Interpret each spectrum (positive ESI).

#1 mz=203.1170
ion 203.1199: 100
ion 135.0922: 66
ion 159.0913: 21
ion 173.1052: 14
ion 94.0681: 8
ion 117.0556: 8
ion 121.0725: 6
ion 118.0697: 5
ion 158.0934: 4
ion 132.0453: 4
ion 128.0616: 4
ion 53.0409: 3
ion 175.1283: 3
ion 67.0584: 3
Ion formula probably C12H15N2O+. This spectrum alone may not be enough to confirm it. Elutes at 16.8 min.
Structure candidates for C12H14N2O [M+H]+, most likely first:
0.36 2-(furan-2-ylmethyl)-3,5,6-trimethylpyrazine, Cc1nc(C)c(Cc2ccco2)nc1C
0.64 not listed
Assigned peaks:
132.0453 C8H6NO+ loss of C4H9N
135.0922 C8H11N2+ loss of C4H4O
159.0913 C10H11N2+ loss of C2H4O
203.1199 precursor

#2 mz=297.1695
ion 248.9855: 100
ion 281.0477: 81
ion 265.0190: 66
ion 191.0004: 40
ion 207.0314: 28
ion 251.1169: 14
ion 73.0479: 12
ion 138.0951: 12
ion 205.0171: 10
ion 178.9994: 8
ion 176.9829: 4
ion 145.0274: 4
Likely siloxane background ion. A better scan would help confirm this. Elutes at 16.5 min.

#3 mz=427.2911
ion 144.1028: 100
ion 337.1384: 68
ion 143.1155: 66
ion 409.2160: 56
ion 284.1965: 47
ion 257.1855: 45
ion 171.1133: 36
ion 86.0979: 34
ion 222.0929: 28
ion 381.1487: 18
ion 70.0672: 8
Ion formula probably C21H39N4O5+. Elutes at 16.7 min.
Structure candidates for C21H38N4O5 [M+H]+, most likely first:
0.18 CCOC(=O)C1CCCN1C(=O)C(CC(C)C)NC(=O)CNC(=O)C(N)C(C)CC (in silico)
0.82 not listed
Assigned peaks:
144.1028 C7H14NO2+
171.1133 C8H15N2O2+
222.0929 C15H12NO+
257.1855 C13H25N2O3+
284.1965 C14H26N3O3+

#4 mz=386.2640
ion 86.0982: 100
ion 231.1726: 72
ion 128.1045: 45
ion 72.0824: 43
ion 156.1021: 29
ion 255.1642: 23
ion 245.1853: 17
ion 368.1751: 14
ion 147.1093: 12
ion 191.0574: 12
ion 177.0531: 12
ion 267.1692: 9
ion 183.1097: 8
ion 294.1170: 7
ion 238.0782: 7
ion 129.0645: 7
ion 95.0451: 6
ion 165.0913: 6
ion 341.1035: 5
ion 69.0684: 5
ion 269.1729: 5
Composition C19H36N3O5+; not identified further. This ion alone may not settle the call. Elutes at 16.6 min.

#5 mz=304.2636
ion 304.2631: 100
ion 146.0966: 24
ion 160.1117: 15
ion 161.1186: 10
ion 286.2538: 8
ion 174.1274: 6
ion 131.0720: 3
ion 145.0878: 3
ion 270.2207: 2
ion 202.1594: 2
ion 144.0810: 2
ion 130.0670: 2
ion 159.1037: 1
C20H34NO+; most likely C20H33NO as [M+H]+. No structure assigned. Elutes at 16.8 min.
Assigned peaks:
144.0810 C10H10N+
146.0966 C10H12N+
160.1117 C11H14N+
174.1274 C12H16N+
202.1594 C14H20N+
270.2207 C19H28N+ loss of CH6O
286.2538 C20H32N+ loss of H2O
304.2631 precursor

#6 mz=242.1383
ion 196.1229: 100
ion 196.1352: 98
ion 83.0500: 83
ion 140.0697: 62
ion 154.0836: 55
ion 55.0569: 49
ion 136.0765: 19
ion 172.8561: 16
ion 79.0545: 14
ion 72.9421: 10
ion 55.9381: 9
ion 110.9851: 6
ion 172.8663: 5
By mass alone: 136.0765 C8H10NO+, 83.0500 C5H7O+, 79.0545 C6H7+. Commonly read as 136.0765 (tyrosine immonium), though other structures fit. Elutes at 16.5 min.

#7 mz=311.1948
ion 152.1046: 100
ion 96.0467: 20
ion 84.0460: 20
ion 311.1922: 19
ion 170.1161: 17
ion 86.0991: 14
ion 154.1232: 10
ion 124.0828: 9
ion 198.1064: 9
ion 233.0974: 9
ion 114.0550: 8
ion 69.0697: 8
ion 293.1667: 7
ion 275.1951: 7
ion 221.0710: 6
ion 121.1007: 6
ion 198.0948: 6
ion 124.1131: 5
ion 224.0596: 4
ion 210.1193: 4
By mass alone: 114.0550 C5H8NO2+, 69.0697 C5H9+. Elutes at 16.6 min.

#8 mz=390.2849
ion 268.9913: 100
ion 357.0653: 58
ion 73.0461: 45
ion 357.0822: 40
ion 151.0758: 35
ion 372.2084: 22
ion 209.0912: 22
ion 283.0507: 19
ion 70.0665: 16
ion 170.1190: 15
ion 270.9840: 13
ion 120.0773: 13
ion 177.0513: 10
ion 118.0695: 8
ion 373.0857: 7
By mass alone: 170.1190 C9H16NO2+, 70.0665 C4H8N+. Commonly read as 70.0665 (proline immonium), though other structures fit. Elutes at 16.7 min.

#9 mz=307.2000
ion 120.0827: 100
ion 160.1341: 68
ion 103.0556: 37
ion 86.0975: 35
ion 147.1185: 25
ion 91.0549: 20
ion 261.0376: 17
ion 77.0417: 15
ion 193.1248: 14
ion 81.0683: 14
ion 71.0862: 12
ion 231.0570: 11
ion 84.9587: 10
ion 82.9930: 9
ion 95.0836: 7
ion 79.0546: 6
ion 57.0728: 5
Ion formula probably C17H27N2O3+. Elutes at 16.6 min.

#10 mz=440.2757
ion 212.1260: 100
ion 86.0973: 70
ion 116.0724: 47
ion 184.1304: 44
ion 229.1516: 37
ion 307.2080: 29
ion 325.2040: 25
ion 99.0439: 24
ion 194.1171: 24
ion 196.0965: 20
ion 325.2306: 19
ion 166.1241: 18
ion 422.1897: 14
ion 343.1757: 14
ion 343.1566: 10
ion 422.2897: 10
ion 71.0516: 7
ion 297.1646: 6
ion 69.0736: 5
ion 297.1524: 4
By mass alone: 166.1241 C10H16NO+, 86.0973 C5H12N+. Commonly read as 86.0973 (leucine or isoleucine immonium), though other structures fit. Elutes at 16.7 min.

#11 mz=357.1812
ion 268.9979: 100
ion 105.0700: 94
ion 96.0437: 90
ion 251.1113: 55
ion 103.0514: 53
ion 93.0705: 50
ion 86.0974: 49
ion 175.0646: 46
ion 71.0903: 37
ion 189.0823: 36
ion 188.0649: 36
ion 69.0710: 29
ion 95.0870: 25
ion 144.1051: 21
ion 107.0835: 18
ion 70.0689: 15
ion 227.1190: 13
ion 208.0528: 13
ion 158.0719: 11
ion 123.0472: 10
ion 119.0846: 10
By mass alone: 105.0700 C8H9+, 93.0705 C7H9+, 86.0974 C5H12N+, 69.0710 C5H9+. Commonly read as 86.0974 (leucine or isoleucine immonium), though other structures fit. Elutes at 16.6 min.

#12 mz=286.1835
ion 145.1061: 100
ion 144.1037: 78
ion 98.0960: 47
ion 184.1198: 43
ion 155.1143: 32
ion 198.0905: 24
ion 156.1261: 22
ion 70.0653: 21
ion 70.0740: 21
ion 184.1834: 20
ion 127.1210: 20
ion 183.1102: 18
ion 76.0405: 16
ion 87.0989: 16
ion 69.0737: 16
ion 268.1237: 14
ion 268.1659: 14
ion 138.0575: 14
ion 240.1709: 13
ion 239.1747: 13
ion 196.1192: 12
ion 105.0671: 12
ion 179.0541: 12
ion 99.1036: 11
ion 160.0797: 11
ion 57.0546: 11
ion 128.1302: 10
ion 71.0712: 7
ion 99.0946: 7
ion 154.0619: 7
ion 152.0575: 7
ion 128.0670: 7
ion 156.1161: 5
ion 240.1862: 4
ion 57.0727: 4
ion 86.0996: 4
Ion formula probably C14H25N2O4+. The selected precursor is its M+1 isotope peak. Elutes at 16.5 min.

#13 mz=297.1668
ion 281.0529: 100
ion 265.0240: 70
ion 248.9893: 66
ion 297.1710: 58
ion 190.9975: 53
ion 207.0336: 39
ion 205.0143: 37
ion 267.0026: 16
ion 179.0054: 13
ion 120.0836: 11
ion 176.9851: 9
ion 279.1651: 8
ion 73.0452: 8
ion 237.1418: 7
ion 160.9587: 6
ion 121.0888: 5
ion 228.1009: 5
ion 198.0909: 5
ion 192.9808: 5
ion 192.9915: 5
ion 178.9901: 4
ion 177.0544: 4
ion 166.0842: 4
Likely siloxane background ion. Elutes at 16.6 min.

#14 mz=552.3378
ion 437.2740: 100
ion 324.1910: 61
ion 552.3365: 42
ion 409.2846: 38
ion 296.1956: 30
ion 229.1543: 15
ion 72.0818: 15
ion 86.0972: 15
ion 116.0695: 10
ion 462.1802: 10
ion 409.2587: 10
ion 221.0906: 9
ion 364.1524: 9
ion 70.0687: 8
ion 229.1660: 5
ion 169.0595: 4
By mass alone: 116.0695 C5H10NO2+, 86.0972 C5H12N+, 72.0818 C4H10N+. Elutes at 16.6 min.

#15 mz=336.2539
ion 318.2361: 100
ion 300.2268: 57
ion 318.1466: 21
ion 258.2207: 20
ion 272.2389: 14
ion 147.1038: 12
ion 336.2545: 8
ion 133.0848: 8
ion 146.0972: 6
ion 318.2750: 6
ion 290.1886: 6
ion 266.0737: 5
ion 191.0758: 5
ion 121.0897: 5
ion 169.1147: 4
Losses from the precursor: CH2O2 + H2O to 272.2389. By mass alone: 146.0972 C10H12N+. Elutes at 16.4 min.

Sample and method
Source given for the study: vinegar
Mass spectrometer: Agilent 5977B,  TripleTOF5600
Material: commercial vinegar
Dataset: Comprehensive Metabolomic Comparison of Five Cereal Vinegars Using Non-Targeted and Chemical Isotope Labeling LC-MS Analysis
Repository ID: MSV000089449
